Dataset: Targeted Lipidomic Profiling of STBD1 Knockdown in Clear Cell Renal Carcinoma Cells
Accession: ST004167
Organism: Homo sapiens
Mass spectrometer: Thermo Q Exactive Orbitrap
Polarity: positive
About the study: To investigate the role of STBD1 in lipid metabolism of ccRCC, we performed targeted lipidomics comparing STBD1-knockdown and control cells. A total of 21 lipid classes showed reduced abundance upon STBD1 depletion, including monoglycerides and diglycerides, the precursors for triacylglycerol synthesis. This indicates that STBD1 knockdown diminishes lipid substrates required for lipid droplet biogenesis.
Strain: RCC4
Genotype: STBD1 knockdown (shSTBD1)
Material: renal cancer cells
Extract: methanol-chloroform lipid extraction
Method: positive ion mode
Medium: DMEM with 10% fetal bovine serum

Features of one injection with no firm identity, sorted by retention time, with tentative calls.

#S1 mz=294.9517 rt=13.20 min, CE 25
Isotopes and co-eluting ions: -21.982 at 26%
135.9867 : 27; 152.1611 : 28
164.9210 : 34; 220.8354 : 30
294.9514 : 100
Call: Likely inorganic or metal-containing ion.

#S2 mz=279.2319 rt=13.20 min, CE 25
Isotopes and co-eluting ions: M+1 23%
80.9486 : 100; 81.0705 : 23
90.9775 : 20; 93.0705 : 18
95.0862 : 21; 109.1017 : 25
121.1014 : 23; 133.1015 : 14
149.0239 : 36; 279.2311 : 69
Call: By mass alone: 133.1015 C10H13+, 121.1014 C9H13+, 109.1017 C8H13+, 95.0862 C7H11+, 93.0705 C7H9+, 81.0705 C6H9+. Formula: undetermined. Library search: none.

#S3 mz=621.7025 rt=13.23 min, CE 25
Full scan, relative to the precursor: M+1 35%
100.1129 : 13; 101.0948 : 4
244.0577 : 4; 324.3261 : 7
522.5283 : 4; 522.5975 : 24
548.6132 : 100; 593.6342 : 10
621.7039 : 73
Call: Likely formula C42H88N2 ([M+H]+, ion C42H89N2+).

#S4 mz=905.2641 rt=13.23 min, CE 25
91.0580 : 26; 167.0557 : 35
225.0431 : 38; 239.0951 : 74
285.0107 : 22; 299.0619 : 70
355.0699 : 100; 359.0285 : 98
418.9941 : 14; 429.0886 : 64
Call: Likely siloxane background ion.

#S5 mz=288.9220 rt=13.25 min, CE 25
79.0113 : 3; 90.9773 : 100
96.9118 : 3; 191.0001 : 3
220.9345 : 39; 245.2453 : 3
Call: Likely inorganic or metal-containing ion.

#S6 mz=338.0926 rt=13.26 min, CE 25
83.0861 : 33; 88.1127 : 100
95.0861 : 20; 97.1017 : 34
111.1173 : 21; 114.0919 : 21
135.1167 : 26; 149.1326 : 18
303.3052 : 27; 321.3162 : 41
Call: By mass alone: 114.0919 C6H12NO+, 111.1173 C8H15+, 97.1017 C7H13+, 95.0861 C7H11+, 88.1127 C5H14N+, 83.0861 C6H11+. Formula: undetermined. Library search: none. The spectrum may be mixed.

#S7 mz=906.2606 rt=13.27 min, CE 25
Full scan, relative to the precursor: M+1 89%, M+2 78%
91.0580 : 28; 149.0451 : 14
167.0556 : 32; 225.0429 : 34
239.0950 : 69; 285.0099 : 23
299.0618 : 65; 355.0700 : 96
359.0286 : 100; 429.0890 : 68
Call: Likely siloxane background ion.

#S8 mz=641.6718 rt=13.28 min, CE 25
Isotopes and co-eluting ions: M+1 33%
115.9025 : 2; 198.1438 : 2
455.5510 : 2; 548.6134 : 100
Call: Likely inorganic or metal-containing ion.
